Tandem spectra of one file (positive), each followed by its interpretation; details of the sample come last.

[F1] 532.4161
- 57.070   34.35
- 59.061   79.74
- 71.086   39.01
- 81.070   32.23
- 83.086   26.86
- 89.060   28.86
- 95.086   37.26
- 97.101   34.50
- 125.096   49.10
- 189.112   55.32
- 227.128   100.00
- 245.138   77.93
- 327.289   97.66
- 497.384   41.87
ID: Ion formula probably C29H58NO7+. It comes off at 328 s.
Assigned peaks: 57.070 C4H9+; 71.086 C5H11+; 81.070 C6H9+; 83.086 C6H11+; 95.086 C7H11+; 97.101 C7H13+; 189.112 C9H17O4+; 227.128 C12H19O4+; 245.138 C12H21O5+; 327.289 C20H39O3+; 497.384 C29H53O6+ loss of H2O + NH3

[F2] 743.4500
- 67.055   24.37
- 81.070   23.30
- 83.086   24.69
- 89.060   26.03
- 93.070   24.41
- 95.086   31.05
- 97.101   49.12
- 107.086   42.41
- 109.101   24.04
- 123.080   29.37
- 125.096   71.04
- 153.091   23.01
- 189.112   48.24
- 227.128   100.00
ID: Fragments with one fitting formula: 109.101 C8H13+, 107.086 C8H11+, 97.101 C7H13+, 95.086 C7H11+, 93.070 C7H9+, 89.060 C4H9O2+, 83.086 C6H11+, 81.070 C6H9+, 67.055 C5H7+. Possible markers: 89.060 (polyethylene glycol unit). It comes off at 242 s.

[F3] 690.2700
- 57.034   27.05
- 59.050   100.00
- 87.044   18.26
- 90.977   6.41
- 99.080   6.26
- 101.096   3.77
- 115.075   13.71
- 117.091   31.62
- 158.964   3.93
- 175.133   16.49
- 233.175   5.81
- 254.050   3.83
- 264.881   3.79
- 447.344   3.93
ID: Fragments with one fitting formula: 87.044 C4H7O2+, 59.050 C3H7O+, 57.034 C3H5O+. It comes off at 456 s.

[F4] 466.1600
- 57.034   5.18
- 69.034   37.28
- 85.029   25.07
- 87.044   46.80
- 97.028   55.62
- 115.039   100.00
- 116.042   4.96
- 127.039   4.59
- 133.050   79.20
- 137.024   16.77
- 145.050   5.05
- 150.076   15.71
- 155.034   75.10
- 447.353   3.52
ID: Fragments with one fitting formula: 115.039 C5H7O3+, 87.044 C4H7O2+, 85.029 C4H5O2+, 57.034 C3H5O+. Formula candidates: C24H24N3O7+ 0.18. It comes off at 60 s.

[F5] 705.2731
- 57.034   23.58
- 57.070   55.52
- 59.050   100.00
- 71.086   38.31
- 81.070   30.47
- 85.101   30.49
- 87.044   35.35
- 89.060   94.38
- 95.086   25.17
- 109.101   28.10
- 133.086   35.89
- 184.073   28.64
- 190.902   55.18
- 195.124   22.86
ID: Fragments with one fitting formula: 109.101 C8H13+, 95.086 C7H11+, 89.060 C4H9O2+, 87.044 C4H7O2+, 85.101 C6H13+, 81.070 C6H9+, 71.086 C5H11+, 59.050 C3H7O+, 57.070 C4H9+, 57.034 C3H5O+. Possible markers: 89.060 (polyethylene glycol unit). Formula candidates: C35H45O15+ 0.29. It comes off at 328 s.

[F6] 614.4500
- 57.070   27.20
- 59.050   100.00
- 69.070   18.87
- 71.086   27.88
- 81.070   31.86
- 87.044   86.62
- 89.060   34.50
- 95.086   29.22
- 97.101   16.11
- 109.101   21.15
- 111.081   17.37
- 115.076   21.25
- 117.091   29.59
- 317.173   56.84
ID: Fragments with one fitting formula: 109.101 C8H13+, 97.101 C7H13+, 95.086 C7H11+, 89.060 C4H9O2+, 87.044 C4H7O2+, 81.070 C6H9+, 71.086 C5H11+, 69.070 C5H9+, 59.050 C3H7O+, 57.070 C4H9+. Possible markers: 89.060 (polyethylene glycol unit). It comes off at 324 s.

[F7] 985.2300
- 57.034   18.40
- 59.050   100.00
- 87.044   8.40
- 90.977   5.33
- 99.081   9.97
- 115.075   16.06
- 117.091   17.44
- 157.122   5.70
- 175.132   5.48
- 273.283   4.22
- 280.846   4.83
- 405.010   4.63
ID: Fragments with one fitting formula: 87.044 C4H7O2+, 59.050 C3H7O+, 57.034 C3H5O+. It comes off at 446 s.

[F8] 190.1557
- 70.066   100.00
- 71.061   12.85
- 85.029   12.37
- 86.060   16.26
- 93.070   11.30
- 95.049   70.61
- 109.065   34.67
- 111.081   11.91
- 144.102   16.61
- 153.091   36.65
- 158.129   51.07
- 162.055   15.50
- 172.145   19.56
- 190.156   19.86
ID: Neutral losses: H2O to 172.145, CH4O to 158.129. Fragments with one fitting formula: 86.060 C4H8NO+, 71.061 C3H7N2+, 70.066 C4H8N+. Possible markers: 70.066 (proline immonium). Formula candidates: C8H20N3O2+ 0.47. It comes off at 26 s.

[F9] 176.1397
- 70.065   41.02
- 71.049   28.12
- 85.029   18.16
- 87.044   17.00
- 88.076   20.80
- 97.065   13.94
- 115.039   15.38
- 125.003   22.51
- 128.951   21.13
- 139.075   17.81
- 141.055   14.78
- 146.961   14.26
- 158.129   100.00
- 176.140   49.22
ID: Ion formula probably C7H18N3O2+. It comes off at 26 s.
Assigned peaks: 70.065 C4H8N+; 71.049 C4H7O+; 85.029 C4H5O2+ loss of C3H13N3; 87.044 C4H7O2+ loss of C3H11N3; 88.076 C4H10NO+ loss of C3H8N2O; 97.065 C6H9O+ loss of CH9N3O; 158.129 C7H16N3O+ loss of H2O; 176.140 precursor

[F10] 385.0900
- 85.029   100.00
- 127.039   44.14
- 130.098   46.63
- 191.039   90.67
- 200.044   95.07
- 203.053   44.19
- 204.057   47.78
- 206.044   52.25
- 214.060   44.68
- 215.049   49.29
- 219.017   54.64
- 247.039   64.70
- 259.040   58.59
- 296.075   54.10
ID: Ion formula probably C18H18NaO8+. Another ion of the same compound would help confirm this. It comes off at 20 s.
Assigned peaks: 85.029 C4H5O2+; 127.039 C6H7O3+; 200.044 C10H9NaO3+•; 203.053 C6H12NaO6+; 204.057 C15H8O+•; 214.060 C11H11NaO3+•

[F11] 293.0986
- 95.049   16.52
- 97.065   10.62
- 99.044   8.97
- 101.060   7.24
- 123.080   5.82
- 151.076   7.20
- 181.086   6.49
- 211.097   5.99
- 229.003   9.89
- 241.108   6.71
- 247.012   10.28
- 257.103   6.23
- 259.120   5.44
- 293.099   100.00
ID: Fragments with one fitting formula: 101.060 C5H9O2+. It comes off at 45 s.

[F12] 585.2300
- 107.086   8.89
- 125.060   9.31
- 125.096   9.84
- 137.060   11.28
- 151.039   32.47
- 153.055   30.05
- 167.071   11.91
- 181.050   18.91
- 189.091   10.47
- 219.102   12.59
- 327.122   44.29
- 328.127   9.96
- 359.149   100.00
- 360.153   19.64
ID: Ion C31H37O11+, likely [M+H]+ of C31H36O11; structure open. It comes off at 164 s.
Possible structures for C31H36O11 [M+H]+ (probability): 0.17 COc1cc(C(=O)C(CO)Oc2c(OC)cc(C3Oc4c(OC)cc(CCCO)cc4C3CO)cc2OC)ccc1O (in silico); 0.03 COC1=CC2(C=C(OC)C1=O)C(CO)C(c1ccc(O)c(OC)c1)OC2C(CO)Oc1ccc(C=CCO)cc1OC; 0.80 something else
Assigned peaks: 107.086 C8H11+; 125.060 C7H9O2+; 137.060 C8H9O2+; 151.039 C8H7O3+; 153.055 C8H9O3+; 167.071 C9H11O3+; 181.050 C9H9O4+; 189.091 C12H13O2+; 219.102 C13H15O3+; 327.122 C19H19O5+; 359.149 C20H23O6+

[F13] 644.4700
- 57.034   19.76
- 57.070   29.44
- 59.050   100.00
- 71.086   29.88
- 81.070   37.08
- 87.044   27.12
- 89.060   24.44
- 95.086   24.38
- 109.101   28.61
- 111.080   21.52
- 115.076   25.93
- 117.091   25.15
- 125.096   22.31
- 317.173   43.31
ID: Fragments with one fitting formula: 109.101 C8H13+, 95.086 C7H11+, 89.060 C4H9O2+, 87.044 C4H7O2+, 81.070 C6H9+, 71.086 C5H11+, 59.050 C3H7O+, 57.070 C4H9+, 57.034 C3H5O+. Possible markers: 89.060 (polyethylene glycol unit). Formula candidates: C35H66NO9+ 0.22. It comes off at 327 s.

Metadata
Organism: Homo sapiens
Mass spectrometer: Q Exactive
Extract: ethanol-water (9:1)
Material: arm skin swab
Time: day 4
Method: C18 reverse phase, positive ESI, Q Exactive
